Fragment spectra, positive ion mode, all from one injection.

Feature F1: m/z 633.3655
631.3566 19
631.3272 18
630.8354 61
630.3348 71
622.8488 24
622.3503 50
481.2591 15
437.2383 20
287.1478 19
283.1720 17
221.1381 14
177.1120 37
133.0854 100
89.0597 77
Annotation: Best ion formula, uncertain: C28H57O15+. This scan alone may not settle the call. Observed at 203 s.

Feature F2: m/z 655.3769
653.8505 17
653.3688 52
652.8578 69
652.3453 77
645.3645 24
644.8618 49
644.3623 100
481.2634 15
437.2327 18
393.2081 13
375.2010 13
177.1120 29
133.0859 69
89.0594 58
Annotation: Fragments with one fitting formula: 133.0859 C6H13O3+, 89.0594 C4H9O2+. Possible markers: 133.0859 (polyethylene glycol unit), 89.0594 (polyethylene glycol unit). Observed at 204 s.

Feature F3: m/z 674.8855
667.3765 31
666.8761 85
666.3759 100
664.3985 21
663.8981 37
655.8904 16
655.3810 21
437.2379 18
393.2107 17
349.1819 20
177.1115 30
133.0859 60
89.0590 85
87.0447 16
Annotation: Fragments with one fitting formula: 133.0859 C6H13O3+, 89.0590 C4H9O2+, 87.0447 C4H7O2+. Possible markers: 133.0859 (polyethylene glycol unit), 89.0590 (polyethylene glycol unit). Observed at 204 s.

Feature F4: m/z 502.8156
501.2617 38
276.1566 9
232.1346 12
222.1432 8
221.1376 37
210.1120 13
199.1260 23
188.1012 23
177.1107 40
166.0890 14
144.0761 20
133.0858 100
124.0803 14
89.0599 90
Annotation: Fragments with one fitting formula: 144.0761 C5H10N3O2+, 89.0599 C4H9O2+. Possible markers: 89.0599 (polyethylene glycol unit). Observed at 205 s.

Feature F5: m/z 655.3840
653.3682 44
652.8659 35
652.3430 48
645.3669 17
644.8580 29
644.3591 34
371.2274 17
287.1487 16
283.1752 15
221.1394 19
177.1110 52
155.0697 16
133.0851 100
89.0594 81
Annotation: Fragments with one fitting formula: 89.0594 C4H9O2+. Possible markers: 89.0594 (polyethylene glycol unit). Observed at 205 s.

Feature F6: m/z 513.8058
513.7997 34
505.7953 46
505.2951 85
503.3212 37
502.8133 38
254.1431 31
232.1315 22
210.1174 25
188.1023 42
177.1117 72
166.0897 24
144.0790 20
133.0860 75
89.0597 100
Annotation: Fragments with one fitting formula: 133.0860 C6H13O3+, 89.0597 C4H9O2+. Possible markers: 133.0860 (polyethylene glycol unit), 89.0597 (polyethylene glycol unit). Observed at 205 s.

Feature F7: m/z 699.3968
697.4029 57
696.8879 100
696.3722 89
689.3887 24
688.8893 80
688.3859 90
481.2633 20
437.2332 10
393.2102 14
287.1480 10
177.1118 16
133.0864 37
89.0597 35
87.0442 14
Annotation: Fragments with one fitting formula: 133.0864 C6H13O3+, 89.0597 C4H9O2+, 87.0442 C4H7O2+. Possible markers: 133.0864 (polyethylene glycol unit), 89.0597 (polyethylene glycol unit). Observed at 206 s.

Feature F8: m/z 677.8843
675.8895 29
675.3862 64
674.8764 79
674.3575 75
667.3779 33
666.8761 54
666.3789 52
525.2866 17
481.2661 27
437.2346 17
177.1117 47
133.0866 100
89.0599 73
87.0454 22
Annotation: Fragments with one fitting formula: 133.0866 C6H13O3+, 89.0599 C4H9O2+. Possible markers: 133.0866 (polyethylene glycol unit), 89.0599 (polyethylene glycol unit). Observed at 206 s.

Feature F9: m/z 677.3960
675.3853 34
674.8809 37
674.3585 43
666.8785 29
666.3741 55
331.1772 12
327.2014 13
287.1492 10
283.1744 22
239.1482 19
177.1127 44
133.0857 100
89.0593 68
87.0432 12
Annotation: Fragments with one fitting formula: 89.0593 C4H9O2+, 87.0432 C4H7O2+. Possible markers: 89.0593 (polyethylene glycol unit). Observed at 207 s.

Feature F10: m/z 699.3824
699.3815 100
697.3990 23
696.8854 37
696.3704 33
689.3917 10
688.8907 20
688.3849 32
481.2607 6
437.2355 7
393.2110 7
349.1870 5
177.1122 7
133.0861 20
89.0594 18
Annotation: Fragments with one fitting formula: 133.0861 C6H13O3+, 89.0594 C4H9O2+. Possible markers: 133.0861 (polyethylene glycol unit), 89.0594 (polyethylene glycol unit). Observed at 207 s.

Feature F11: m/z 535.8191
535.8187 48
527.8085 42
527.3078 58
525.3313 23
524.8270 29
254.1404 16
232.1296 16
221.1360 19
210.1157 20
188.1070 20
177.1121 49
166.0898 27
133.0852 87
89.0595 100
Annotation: Fragments with one fitting formula: 89.0595 C4H9O2+. Possible markers: 89.0595 (polyethylene glycol unit). Observed at 207 s.

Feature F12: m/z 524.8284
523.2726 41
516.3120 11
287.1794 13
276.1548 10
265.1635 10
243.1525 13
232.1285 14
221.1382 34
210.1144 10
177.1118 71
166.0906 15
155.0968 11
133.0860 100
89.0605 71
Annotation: Fragments with one fitting formula: 133.0860 C6H13O3+, 89.0605 C4H9O2+. Possible markers: 133.0860 (polyethylene glycol unit), 89.0605 (polyethylene glycol unit). Observed at 207 s.

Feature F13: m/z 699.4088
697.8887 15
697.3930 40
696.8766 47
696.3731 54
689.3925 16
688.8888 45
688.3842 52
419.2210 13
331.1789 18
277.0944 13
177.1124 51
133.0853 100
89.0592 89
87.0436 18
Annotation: Fragments with one fitting formula: 89.0592 C4H9O2+, 87.0436 C4H7O2+. Possible markers: 89.0592 (polyethylene glycol unit). Observed at 209 s.

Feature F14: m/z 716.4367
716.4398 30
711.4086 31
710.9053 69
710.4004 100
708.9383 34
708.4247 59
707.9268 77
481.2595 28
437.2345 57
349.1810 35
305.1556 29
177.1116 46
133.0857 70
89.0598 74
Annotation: Fragments with one fitting formula: 89.0598 C4H9O2+. Possible markers: 89.0598 (polyethylene glycol unit). Observed at 209 s.

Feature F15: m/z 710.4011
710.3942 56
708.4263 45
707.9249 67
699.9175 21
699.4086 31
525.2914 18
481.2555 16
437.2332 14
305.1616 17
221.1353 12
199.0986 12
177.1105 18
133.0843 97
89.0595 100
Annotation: Fragments with one fitting formula: 89.0595 C4H9O2+. Possible markers: 89.0595 (polyethylene glycol unit). Observed at 209 s.

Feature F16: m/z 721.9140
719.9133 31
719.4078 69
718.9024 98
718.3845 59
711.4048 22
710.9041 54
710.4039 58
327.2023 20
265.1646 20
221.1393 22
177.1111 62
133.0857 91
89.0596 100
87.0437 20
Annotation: Fragments with one fitting formula: 89.0596 C4H9O2+, 87.0437 C4H7O2+. Possible markers: 89.0596 (polyethylene glycol unit). Observed at 210 s.

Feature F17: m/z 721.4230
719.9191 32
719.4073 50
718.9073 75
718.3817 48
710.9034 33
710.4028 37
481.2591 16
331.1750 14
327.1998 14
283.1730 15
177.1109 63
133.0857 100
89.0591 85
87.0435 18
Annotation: Fragments with one fitting formula: 89.0591 C4H9O2+, 87.0435 C4H7O2+. Possible markers: 89.0591 (polyethylene glycol unit). Observed at 210 s.

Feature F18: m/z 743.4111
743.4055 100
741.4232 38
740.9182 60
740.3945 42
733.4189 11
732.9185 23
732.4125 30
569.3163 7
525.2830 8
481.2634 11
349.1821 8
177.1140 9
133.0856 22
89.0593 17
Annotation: Fragments with one fitting formula: 89.0593 C4H9O2+. Possible markers: 89.0593 (polyethylene glycol unit). Observed at 211 s.

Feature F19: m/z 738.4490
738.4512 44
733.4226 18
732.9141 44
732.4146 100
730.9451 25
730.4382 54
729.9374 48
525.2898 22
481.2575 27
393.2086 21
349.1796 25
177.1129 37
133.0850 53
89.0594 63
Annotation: Fragments with one fitting formula: 89.0594 C4H9O2+. Possible markers: 89.0594 (polyethylene glycol unit). Observed at 211 s.

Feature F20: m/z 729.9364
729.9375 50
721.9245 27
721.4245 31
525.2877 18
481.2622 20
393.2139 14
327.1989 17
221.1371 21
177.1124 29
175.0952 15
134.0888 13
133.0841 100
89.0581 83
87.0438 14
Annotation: Fragments with one fitting formula: 87.0438 C4H7O2+. Observed at 211 s.

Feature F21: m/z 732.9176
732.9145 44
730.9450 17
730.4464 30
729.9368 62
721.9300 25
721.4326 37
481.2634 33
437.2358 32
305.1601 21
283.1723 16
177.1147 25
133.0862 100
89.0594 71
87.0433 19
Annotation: Fragments with one fitting formula: 133.0862 C6H13O3+, 89.0594 C4H9O2+, 87.0433 C4H7O2+. Possible markers: 133.0862 (polyethylene glycol unit), 89.0594 (polyethylene glycol unit). Observed at 211 s.

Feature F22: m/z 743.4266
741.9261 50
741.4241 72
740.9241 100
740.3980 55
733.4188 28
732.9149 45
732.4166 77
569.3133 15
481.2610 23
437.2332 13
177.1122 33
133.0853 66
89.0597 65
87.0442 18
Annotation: Fragments with one fitting formula: 89.0597 C4H9O2+, 87.0442 C4H7O2+. Possible markers: 89.0597 (polyethylene glycol unit). Observed at 211 s.

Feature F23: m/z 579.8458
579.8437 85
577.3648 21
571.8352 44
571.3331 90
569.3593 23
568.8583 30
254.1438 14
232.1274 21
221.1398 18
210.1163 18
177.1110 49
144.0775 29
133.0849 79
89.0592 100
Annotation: Fragments with one fitting formula: 89.0592 C4H9O2+. Possible markers: 89.0592 (polyethylene glycol unit). Observed at 211 s.

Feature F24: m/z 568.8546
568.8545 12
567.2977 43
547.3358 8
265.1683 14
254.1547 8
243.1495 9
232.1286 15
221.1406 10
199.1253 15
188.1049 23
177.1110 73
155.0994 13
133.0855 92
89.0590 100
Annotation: Fragments with one fitting formula: 89.0590 C4H9O2+. Possible markers: 89.0590 (polyethylene glycol unit). Observed at 212 s.

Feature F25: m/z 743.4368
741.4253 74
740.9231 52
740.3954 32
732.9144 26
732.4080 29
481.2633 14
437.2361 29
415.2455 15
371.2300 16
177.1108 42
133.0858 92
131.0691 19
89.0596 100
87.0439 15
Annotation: Fragments with one fitting formula: 89.0596 C4H9O2+, 87.0439 C4H7O2+. Possible markers: 89.0596 (polyethylene glycol unit). Observed at 212 s.

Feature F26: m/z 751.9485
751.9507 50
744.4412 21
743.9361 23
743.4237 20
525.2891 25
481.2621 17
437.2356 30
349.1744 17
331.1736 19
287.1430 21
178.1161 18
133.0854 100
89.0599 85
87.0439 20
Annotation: Fragments with one fitting formula: 89.0599 C4H9O2+, 87.0439 C4H7O2+. Possible markers: 89.0599 (polyethylene glycol unit). Observed at 213 s.

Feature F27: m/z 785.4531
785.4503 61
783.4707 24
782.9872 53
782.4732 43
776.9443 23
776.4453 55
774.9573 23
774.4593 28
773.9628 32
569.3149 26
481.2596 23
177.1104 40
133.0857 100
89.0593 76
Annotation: Fragments with one fitting formula: 89.0593 C4H9O2+. Possible markers: 89.0593 (polyethylene glycol unit). Observed at 214 s.

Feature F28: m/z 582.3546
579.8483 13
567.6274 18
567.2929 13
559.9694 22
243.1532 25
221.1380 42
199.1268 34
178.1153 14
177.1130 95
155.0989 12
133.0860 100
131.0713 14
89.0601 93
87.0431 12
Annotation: Fragments with one fitting formula: 133.0860 C6H13O3+, 89.0601 C4H9O2+, 87.0431 C4H7O2+. Possible markers: 133.0860 (polyethylene glycol unit), 89.0601 (polyethylene glycol unit). Observed at 214 s.

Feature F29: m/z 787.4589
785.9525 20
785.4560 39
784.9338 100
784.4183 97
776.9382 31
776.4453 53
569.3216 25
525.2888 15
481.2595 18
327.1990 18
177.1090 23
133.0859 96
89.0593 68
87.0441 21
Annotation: Fragments with one fitting formula: 133.0859 C6H13O3+, 89.0593 C4H9O2+, 87.0441 C4H7O2+. Possible markers: 133.0859 (polyethylene glycol unit), 89.0593 (polyethylene glycol unit). Observed at 215 s.

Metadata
Sample origin: Homo sapiens
MS platform: maXis impact HD
Study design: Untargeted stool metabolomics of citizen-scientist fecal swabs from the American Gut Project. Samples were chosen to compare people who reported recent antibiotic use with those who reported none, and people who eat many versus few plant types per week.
Extract: 90% ethanol-water
Method: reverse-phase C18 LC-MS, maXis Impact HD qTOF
Material: stool (fecal swab)
Title: American Gut Phase 1 - Metabolomics
